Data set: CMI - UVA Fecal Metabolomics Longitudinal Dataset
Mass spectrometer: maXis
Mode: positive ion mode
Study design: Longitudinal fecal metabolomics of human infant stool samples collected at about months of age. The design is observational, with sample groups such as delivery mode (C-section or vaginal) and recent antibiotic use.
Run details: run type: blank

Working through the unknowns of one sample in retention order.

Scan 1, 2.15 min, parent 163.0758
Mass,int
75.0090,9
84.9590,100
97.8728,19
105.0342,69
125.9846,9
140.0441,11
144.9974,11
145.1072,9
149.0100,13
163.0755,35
Composition C10H11O2+; not identified further. Much of the strong signal is not assigned to this ion.

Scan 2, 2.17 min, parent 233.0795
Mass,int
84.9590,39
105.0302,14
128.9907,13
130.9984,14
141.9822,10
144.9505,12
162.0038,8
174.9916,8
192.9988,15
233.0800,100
Best ion formula, uncertain: C11H14NaO4+. Another ion of the same compound would help confirm this.

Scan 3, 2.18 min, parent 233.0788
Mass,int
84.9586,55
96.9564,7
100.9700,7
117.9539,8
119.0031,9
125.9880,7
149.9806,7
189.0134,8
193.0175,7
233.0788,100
Best ion formula, uncertain: C11H14NaO4+. Another ion of the same compound would help confirm this.

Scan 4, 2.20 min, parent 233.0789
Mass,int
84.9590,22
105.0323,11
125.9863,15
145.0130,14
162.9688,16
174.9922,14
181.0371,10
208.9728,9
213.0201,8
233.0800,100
Best ion formula, uncertain: C11H14NaO4+. Another ion of the same compound would help confirm this.

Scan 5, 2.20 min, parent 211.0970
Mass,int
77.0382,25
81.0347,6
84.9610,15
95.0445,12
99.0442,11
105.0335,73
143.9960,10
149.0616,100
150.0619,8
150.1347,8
C11H15O4+; most likely C11H14O4 as [M+H]+. No structure assigned. Much of the strong signal is not assigned to this ion.

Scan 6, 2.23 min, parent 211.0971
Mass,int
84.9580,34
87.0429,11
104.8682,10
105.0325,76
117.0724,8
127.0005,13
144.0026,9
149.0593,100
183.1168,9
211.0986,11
[M+H]+ of C11H14O4; best candidate, uncertain: 2-(2-Hydroxyethoxy)ethyl benzoate, O=C(OCCOCCO)c1ccccc1. Estimated probability 0.58.
Possible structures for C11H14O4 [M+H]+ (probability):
2-(2-Hydroxyethoxy)ethyl benzoate, O=C(OCCOCCO)c1ccccc1: 0.58
none of these: 0.42
Assigned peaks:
211.0986: precursor
149.0593: C9H9O2+ (loss of C2H6O2)
105.0325: C7H5O+ (loss of C4H10O3)

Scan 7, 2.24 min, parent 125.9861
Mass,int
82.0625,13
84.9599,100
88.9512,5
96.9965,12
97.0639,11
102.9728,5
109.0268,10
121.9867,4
Likely inorganic or metal-containing ion. Estimated probability 0.80.

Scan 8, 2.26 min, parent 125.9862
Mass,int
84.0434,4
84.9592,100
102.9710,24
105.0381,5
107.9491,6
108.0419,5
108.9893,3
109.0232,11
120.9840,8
Probably not a sample metabolite as such: calcium adduct ion, CaC3H4NO2+. Estimated probability 0.65.

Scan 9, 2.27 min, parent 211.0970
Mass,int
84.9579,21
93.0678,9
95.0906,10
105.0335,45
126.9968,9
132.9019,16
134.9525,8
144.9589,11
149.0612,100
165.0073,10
C11H15O4+; most likely C11H14O4 as [M+H]+. No structure assigned.

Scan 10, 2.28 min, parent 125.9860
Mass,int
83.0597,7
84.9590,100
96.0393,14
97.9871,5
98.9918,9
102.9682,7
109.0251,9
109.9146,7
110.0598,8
Likely inorganic or metal-containing ion. Estimated probability 0.80.

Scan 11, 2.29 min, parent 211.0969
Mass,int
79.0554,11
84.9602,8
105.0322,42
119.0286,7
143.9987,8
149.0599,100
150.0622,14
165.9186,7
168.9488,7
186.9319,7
[M+H]+ of C11H14O4, probably 2-(2-Hydroxyethoxy)ethyl benzoate, O=C(OCCOCCO)c1ccccc1. Likely class: Benzene and substituted derivatives. A better scan would help confirm this. Estimated probability 0.77.
Possible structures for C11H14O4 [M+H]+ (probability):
2-(2-Hydroxyethoxy)ethyl benzoate, O=C(OCCOCCO)c1ccccc1: 0.77
none of these: 0.23
Assigned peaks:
149.0599: C9H9O2+ (piece *CCOC(=O)c1ccccc1)

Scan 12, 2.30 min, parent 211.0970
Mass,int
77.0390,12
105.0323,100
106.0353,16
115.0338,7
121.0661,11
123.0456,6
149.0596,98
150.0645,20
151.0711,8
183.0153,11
Composition C11H15O4+; not identified further. A better scan would help confirm this.

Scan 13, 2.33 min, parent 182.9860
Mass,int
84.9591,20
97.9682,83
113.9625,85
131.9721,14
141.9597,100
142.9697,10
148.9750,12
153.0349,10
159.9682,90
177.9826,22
Likely inorganic or metal-containing ion. Estimated probability 0.80.

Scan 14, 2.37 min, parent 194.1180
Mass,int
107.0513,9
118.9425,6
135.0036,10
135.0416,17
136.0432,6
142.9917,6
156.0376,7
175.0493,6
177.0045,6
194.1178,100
Best ion formula, uncertain: C11H16NO2+.

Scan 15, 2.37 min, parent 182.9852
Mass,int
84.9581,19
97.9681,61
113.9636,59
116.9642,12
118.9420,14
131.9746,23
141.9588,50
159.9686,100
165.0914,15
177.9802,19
Likely inorganic or metal-containing ion. A better scan would help confirm this. Estimated probability 0.78.

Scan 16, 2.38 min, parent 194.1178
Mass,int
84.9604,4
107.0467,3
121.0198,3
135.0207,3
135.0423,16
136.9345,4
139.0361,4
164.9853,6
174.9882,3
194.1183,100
Best ion formula, uncertain: C11H16NO2+.

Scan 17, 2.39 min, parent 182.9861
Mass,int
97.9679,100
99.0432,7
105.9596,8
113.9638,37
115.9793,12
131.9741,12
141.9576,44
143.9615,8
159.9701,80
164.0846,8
Likely inorganic or metal-containing ion. Estimated probability 0.80.

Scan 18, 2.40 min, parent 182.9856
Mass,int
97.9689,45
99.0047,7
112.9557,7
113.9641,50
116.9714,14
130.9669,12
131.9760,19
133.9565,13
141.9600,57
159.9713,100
Likely inorganic or metal-containing ion. Estimated probability 0.80.

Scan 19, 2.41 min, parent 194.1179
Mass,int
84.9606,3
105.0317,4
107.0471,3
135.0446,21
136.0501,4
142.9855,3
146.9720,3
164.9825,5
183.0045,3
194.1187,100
Best ion formula, uncertain: C11H16NO2+.

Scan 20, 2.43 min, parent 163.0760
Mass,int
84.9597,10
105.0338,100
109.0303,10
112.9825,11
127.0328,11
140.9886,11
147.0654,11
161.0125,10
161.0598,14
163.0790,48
Best ion formula, uncertain: C10H11O2+. Estimated probability 0.72.
Possible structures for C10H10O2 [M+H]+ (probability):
1-(7-methoxycyclohepta-1,3,4,6-tetraen-1-yl)ethanone, COC1=CC=C=CC=C1C(C)=O: 0.16
Benzoylacetone, CC(=O)CC(=O)c1ccccc1: 0.10
Allyl benzoate, C=CCOC(=O)c1ccccc1: 0.08
none of these: 0.66
Assigned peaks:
105.0338: C7H5O+ (loss of C3H6O)

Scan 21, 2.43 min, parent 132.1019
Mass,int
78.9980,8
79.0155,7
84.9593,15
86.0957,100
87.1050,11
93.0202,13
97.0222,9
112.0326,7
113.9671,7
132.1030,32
C6H14NO2+; most likely C6H13NO2 as [M+H]+. No structure assigned. Likely class: Carboxylic acids and derivatives. A better scan would help confirm this. Estimated probability 0.91.
Possible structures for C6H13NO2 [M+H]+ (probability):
Leucine, CC(C)CC(N)C(=O)O: 0.31
Isoleucine, CCC(C)C(N)C(=O)O: 0.04
none of these: 0.65
Assigned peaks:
132.1030: precursor
86.0957: C5H12N+ (loss of CH2O2)

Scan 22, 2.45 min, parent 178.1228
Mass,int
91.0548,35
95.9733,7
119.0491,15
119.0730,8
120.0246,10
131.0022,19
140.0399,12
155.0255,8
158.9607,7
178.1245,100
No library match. Formula: undetermined. Neutral losses: C3H9N to 119.0491. Small ions: 91.0548 C7H7+.

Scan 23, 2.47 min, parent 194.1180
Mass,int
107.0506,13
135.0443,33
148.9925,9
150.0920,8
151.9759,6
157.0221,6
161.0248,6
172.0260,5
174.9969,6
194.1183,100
C11H16NO2+; most likely C11H15NO2 as [M+H]+. No structure assigned.

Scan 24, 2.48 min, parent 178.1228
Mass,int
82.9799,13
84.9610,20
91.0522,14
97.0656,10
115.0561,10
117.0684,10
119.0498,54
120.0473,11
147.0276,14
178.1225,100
Best ion formula, uncertain: C11H16NO+.

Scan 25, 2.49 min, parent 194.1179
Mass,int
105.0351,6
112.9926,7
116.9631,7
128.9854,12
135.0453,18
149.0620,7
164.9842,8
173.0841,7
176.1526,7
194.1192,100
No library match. Formula: undetermined. Neutral losses: C3H9N to 135.0453.

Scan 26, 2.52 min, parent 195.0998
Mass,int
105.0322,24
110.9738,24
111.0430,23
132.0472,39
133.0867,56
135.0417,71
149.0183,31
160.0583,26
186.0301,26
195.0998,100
Best ion formula, uncertain: C9H16NaO3+. A better scan would help confirm this.

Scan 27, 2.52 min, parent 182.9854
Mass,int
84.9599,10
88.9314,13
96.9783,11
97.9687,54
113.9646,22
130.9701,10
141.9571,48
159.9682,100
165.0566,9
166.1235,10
Likely inorganic or metal-containing ion. A better scan would help confirm this. Estimated probability 0.77.

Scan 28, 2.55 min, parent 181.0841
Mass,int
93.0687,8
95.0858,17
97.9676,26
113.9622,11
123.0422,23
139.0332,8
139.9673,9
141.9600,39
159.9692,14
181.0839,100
Composition C8H14NaO3+; not identified further. Another ion of the same compound would help confirm this.

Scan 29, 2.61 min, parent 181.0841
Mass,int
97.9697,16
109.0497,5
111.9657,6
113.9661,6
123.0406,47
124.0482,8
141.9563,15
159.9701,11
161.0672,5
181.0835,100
Best ion formula, uncertain: C8H14NaO3+. Another ion of the same compound would help confirm this.

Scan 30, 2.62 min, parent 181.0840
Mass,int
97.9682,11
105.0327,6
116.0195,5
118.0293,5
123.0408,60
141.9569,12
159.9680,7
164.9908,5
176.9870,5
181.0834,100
Best ion formula, uncertain: C8H14NaO3+. Another ion of the same compound would help confirm this. Estimated probability 0.65.
Assigned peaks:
181.0834: precursor
123.0408: C5H8NaO2+ (loss of C3H6O)

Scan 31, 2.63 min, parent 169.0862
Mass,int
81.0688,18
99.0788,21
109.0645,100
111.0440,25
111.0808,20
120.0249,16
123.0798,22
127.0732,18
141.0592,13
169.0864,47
C9H13O3+; most likely C9H12O3 as [M+H]+. No structure assigned. Estimated probability 0.85.
Possible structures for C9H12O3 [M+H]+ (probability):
(3-methyl-2-oxocyclohex-3-en-1-yl) acetate, CC(=O)OC1CCC=C(C)C1=O: 0.17
(5-oxo-2-bicyclo[4.1.0]heptanyl) acetate, CC(=O)OC1CCC(=O)C2CC12: 0.08
[(1R,5R)-5-methyl-4-oxocyclohex-2-en-1-yl] acetate, CC(=O)OC1C=CC(=O)C(C)C1 (in silico): 0.03
none of these: 0.72
Assigned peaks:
169.0864: precursor
123.0798: C8H11O+ (loss of CH2O2)
111.0808: C7H11O+ (loss of C2H2O2)
111.0440: C6H7O2+ (loss of C3H6O)
109.0645: C7H9O+ (loss of C2H4O2)

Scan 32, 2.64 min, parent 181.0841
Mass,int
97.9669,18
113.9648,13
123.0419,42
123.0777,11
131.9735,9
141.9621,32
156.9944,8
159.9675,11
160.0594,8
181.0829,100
Best ion formula, uncertain: C8H14NaO3+. Another ion of the same compound would help confirm this.

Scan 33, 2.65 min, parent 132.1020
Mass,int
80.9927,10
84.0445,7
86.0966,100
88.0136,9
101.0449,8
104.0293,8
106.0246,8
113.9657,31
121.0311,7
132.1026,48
[M+H]+ of C6H13NO2; a weak lead is Leucine, CC(C)CC(N)C(=O)O or something close to it. Likely class: Carboxylic acids and derivatives. A better scan would help confirm this. Estimated probability 0.60.
Possible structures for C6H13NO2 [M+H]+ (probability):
Leucine, CC(C)CC(N)C(=O)O: 0.60
Isoleucine, CCC(C)C(N)C(=O)O: 0.05
none of these: 0.35
Assigned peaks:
132.1026: precursor
86.0966: C5H12N+ (loss of CH2O2)
84.0445: C4H6NO+ (loss of C2H8O)

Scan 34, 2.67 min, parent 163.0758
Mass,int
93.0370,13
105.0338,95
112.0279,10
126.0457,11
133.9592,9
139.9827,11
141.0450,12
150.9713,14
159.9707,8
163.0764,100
Best ion formula, uncertain: C10H11O2+. Estimated probability 0.69.
Possible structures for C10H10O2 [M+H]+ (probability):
1-(7-methoxycyclohepta-1,3,4,6-tetraen-1-yl)ethanone, COC1=CC=C=CC=C1C(C)=O: 0.17
Benzoylacetone, CC(=O)CC(=O)c1ccccc1: 0.15
Allyl benzoate, C=CCOC(=O)c1ccccc1: 0.14
none of these: 0.54
Assigned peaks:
163.0764: precursor
126.0457: C10H6+•
105.0338: C7H5O+ (loss of C3H6O)
